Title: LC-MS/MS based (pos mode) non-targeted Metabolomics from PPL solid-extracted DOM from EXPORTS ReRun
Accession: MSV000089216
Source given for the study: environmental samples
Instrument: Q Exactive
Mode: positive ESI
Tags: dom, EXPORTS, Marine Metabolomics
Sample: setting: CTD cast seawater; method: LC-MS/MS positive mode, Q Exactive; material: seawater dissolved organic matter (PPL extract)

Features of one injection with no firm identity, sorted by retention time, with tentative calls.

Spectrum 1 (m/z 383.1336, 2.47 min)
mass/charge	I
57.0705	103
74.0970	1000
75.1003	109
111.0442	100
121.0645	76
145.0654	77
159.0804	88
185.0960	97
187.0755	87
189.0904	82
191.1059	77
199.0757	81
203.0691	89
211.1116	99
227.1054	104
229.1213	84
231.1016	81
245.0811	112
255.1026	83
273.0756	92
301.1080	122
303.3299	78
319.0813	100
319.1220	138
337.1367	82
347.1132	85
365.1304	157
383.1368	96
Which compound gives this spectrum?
C18H23O9+; most likely C18H22O9 as [M+H]+. No structure assigned. Some main peaks are unassigned, so the spectrum may be mixed.

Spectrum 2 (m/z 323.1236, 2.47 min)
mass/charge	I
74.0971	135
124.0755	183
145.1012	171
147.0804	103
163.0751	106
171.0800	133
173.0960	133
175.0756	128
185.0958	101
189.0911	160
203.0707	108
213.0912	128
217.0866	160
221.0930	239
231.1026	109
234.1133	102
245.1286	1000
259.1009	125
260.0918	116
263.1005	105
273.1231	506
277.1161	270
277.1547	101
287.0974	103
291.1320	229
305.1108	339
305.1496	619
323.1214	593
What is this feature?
Fragments with one fitting formula: 147.0804 C10H11O+, 145.1012 C11H13+.

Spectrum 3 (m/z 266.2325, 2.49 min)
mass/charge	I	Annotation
57.0705	83	C4H9+
60.0451	27
74.0970	1000
105.0697	21
107.0857	39
121.1009	30
133.0645	33
148.0753	21
149.0953	31
160.0756	27
174.0912	35
176.1068	34
178.0865	30
178.1588	21
188.1087	20
192.1018	71
202.1226	20
204.1017	33
206.0808	30
206.1168	30
220.0969	66
220.1347	25
230.0819	23
234.1118	185
238.1067	41
248.0914	105
248.1261	94
248.1976	20
Annotation?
Best ion formula, uncertain: C13H32NO4+. The call may need more than this one scan.

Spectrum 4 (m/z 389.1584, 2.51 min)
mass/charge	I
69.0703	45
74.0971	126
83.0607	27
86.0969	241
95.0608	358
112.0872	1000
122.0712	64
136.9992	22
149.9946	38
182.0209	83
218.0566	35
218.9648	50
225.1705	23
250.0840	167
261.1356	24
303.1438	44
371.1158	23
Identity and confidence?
Fragments with one fitting formula: 122.0712 C6H8N3+, 112.0872 C5H10N3+, 95.0608 C5H7N2+, 86.0969 C5H12N+, 74.0971 C4H12N+.

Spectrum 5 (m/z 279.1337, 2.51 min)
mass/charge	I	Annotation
83.0495	110	C5H7O+
93.0702	110	C7H9+
111.0446	125	C6H7O2+
119.0857	161	C9H11+
124.0759	157	C7H10NO+
131.0857	116	C10H11+
145.1014	168	C11H13+
147.0802	105	C10H11O+
159.0802	135	C11H11O+
161.0962	157	C11H13O+
163.0752	120	C10H11O2+
173.0957	156	C12H13O+
175.0752	102	C11H11O2+
187.0753	145	C12H11O2+
187.1114	134	C13H15O+
205.0857	145	C12H13O3+
206.1174	150	C12H16NO2+
215.0702	108	C13H11O3+
219.0641	102
233.0820	132	C13H13O4+
233.1265	195
234.1123	160	C13H16NO3+
247.1069	139
247.1429	163
251.1395	153	C13H19N2O3+
261.1223	317
262.1074	125	C14H16NO4+
279.1338	1000	C14H19N2O4+ precursor
Identity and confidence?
Best ion formula, uncertain: C14H19N2O4+. A better scan would help confirm this.

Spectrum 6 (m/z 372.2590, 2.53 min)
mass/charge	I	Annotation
57.0705	87	C4H9+
74.0970	852
87.0443	40	C4H7O2+
89.0602	1000	C4H9O2+
91.0582	40
107.0702	27
114.0916	30
119.0840	29
133.0861	516	C6H13O3+
163.0756	27
164.1437	46	C11H18N+
175.0748	37
177.1119	131	C8H17O4+
189.0899	37
218.8027	115
220.0946	27
229.0873	33
262.1091	24
264.1541	24
273.1117	27
279.8958	26
291.0864	26
294.0964	29
309.0959	33
327.2000	110
336.1088	48
337.0895	33
354.1159	31
What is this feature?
Ion formula C16H38NO8+; adduct and structure open. A better scan would help confirm this.

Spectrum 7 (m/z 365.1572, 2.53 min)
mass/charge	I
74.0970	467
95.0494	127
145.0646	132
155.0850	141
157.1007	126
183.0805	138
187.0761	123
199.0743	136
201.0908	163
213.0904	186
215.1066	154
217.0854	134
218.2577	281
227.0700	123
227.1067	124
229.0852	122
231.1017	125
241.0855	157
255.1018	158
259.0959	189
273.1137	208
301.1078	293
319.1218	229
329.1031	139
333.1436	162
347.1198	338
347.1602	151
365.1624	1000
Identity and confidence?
Probably not a sample metabolite as such: calcium adduct ion, CaC17H29N2O2S+.

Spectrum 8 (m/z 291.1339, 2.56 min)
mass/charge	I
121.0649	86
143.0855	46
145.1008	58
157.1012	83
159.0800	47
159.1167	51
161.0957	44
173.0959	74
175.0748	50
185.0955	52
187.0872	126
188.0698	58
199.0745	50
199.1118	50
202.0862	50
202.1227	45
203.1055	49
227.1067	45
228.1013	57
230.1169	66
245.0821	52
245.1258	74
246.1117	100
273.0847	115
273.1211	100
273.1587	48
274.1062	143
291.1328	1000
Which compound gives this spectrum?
Fragments with one fitting formula: 157.1012 C12H13+, 143.0855 C11H11+, 121.0649 C8H9O+.

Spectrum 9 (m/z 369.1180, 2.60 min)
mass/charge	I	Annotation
74.0970	1000
83.0496	122	C5H7O+
105.0702	113	C8H9+
117.0701	109	C9H9+
145.1012	110	C11H13+
147.0800	117	C10H11O+
159.0798	128
173.0958	153	C12H13O+
175.1121	116	C12H15O+
185.0956	128	C13H13O+
187.0753	106	C12H11O2+
189.0906	234	C12H13O2+
201.0909	146	C13H13O2+
203.0697	153
215.1060	135
217.0855	198	C13H13O3+
218.9695	264
231.1016	176	C14H15O3+
241.0862	126	C15H13O3+
245.0805	114	C14H13O4+
259.0966	215	C15H15O4+
277.1071	195	C15H17O5+
287.0904	189
305.1045	214
323.1189	181
333.0975	106	C17H17O7+
351.1135	190
369.1216	220	C17H21O9+ precursor
What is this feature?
Best ion formula, uncertain: C17H21O9+. A better scan would help confirm this.

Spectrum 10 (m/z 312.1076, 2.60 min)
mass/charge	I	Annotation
57.0706	102	C4H9+
74.0970	1000	C4H12N+
138.0914	140	C8H12NO+
161.0964	95	C11H13O+
163.0752	108	C10H11O2+
164.0712	281	C9H10NO2+
164.1065	121	C10H14NO+
176.1070	183	C11H14NO+
192.1025	161	C11H14NO2+
202.0871	141	C12H12NO2+
204.1013	149
206.0817	141	C11H12NO3+
220.0717	208
220.0963	276
222.1129	112	C12H16NO3+
230.0825	104	C13H12NO3+
232.0966	150	C13H14NO3+
234.0755	94
238.1079	114	C12H16NO4+
248.0931	286	C13H14NO4+
248.1260	144
262.0705	152
266.1010	319
266.1342	110
276.0875	292	C14H14NO5+
294.0972	650	C14H16NO6+
294.1333	229
312.1045	144
Which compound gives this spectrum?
C14H18NO7+; most likely C14H17NO7 as [M+H]+. No structure assigned.

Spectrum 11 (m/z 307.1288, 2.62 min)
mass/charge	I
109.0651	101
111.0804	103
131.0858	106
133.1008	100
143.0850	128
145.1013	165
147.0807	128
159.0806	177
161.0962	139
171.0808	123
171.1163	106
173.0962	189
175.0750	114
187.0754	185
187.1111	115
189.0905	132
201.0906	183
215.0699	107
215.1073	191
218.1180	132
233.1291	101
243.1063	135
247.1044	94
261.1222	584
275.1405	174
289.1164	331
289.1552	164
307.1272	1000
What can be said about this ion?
Mass differences fit C2H2O3 to 233.1291. Fragments with one fitting formula: 173.0962 C12H13O+, 161.0962 C11H13O+, 145.1013 C11H13+, 131.0858 C10H11+, 111.0804 C7H11O+, 109.0651 C7H9O+.

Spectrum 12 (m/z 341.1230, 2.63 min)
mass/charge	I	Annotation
59.0499	95	C3H7O+
74.0970	266
87.0445	418	C4H7O2+
89.0602	774	C4H9O2+
103.0393	1000	C4H7O3+
105.0700	49	C8H9+
109.0651	48	C7H9O+
131.0704	79	C6H11O3+
133.0861	237	C6H13O3+
147.0653	51	C6H11O4+
147.0801	45	C10H11O+
159.0807	58	C11H11O+
161.0962	69	C11H13O+
173.0959	51	C12H13O+
175.0750	79	C11H11O2+
175.0964	51	C8H15O4+
187.1120	52	C13H15O+
189.0906	77	C12H13O2+
203.0701	55	C12H11O3+
203.1068	59	C13H15O2+
205.0862	57	C12H13O3+
217.0861	72	C13H13O3+
231.1018	68	C14H15O3+
233.0806	46	C13H13O4+
259.0959	58
277.1070	103	C15H17O5+
305.1058	51
323.1188	98
Identity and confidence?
C16H21O8+; most likely C16H20O8 as [M+H]+. No structure assigned.

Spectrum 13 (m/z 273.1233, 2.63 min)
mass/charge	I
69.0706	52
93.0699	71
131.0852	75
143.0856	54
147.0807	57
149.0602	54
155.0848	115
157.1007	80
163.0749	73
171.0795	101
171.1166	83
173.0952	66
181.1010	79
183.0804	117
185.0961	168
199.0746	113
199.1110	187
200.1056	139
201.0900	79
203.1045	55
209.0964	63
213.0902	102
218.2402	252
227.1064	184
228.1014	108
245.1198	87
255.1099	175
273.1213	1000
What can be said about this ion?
Mass differences fit CH3NO to 228.1014. Fragments with one fitting formula: 143.0856 C11H11+, 93.0699 C7H9+.

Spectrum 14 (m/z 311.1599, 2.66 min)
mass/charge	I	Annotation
74.0970	132	C4H12N+
105.0701	79	C8H9+
109.0649	70	C7H9O+
124.0757	97	C7H10NO+
131.0855	67	C10H11+
133.1009	76	C10H13+
136.0759	85	C8H10NO+
147.0804	71	C10H11O+
159.0799	112	C11H11O+
161.0960	96	C11H13O+
163.0753	101	C10H11O2+
173.0959	115	C12H13O+
177.0909	96	C11H13O2+
187.0753	81	C12H11O2+
191.0701	79	C11H11O3+
191.1062	77	C12H15O2+
201.0911	97	C13H13O2+
203.1073	77	C13H15O2+
204.1014	76
205.0857	94	C12H13O3+
219.1001	113
247.0936	133
261.1224	144
265.1128	107
293.1108	156
293.1448	162
294.0959	78
311.1602	1000	C15H23N2O5+ precursor
Best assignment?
Ion formula C15H23N2O5+; adduct and structure open. This ion alone may not settle the call.

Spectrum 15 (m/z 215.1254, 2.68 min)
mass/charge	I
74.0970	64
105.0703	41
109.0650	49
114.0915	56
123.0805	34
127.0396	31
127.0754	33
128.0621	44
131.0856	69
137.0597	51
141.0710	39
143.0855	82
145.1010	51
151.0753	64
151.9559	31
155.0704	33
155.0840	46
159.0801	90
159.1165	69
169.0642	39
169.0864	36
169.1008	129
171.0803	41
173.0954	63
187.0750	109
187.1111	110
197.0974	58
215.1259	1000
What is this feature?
Ion formula C9H20NaO4+; adduct and structure open. This ion alone may not settle the call.

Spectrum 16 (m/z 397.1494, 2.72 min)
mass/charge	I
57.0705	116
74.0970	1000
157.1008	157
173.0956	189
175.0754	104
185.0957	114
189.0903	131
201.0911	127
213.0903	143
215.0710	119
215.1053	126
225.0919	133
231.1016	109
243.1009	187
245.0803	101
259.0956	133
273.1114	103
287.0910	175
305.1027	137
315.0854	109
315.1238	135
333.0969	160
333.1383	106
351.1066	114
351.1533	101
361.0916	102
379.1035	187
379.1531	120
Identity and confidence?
Best ion formula, uncertain: C19H25O9+.

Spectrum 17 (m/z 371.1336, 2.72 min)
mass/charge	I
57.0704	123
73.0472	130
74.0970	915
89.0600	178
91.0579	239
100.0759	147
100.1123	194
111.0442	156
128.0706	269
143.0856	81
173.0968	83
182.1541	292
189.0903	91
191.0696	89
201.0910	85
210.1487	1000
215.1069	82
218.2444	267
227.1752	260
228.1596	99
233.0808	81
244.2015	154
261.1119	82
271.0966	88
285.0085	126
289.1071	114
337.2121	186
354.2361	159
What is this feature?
Ion formula C17H23O9+; adduct and structure open. A better scan would help confirm this. Some main peaks are unassigned, so the spectrum may be mixed.

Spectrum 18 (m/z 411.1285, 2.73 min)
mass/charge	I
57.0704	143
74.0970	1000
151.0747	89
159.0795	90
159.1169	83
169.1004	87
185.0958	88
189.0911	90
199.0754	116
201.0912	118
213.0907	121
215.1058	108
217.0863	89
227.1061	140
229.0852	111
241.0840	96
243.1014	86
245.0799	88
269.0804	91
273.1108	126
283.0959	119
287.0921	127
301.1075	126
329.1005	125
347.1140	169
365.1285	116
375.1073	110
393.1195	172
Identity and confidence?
C19H23O10+; most likely C19H22O10 as [M+H]+. No structure assigned.

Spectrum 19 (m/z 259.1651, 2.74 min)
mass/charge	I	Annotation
55.0549	36
58.0658	716	C3H8N+
71.0497	27
73.0655	27
100.0761	1000	C5H10NO+
104.0711	27
111.0441	69	C6H7O2+
115.0755	263	C6H11O2+
128.0707	115	C6H10NO2+
128.1071	314	C7H14NO+
132.1018	52	C6H14NO2+
156.1020	269	C8H14NO2+
157.1012	37
164.1069	136	C10H14NO+
166.1228	43	C10H16NO+
169.1013	26
185.0961	37
192.1018	375	C11H14NO2+
196.1330	83	C11H18NO2+
199.0754	35
210.1122	123	C11H16NO3+
213.0891	59
213.1257	27
214.1434	134	C11H20NO3+
227.0824	23
231.1035	24
241.0944	37
242.1385	245	C12H20NO4+
Best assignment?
C12H23N2O4+; most likely C12H22N2O4 as [M+H]+. No structure assigned.
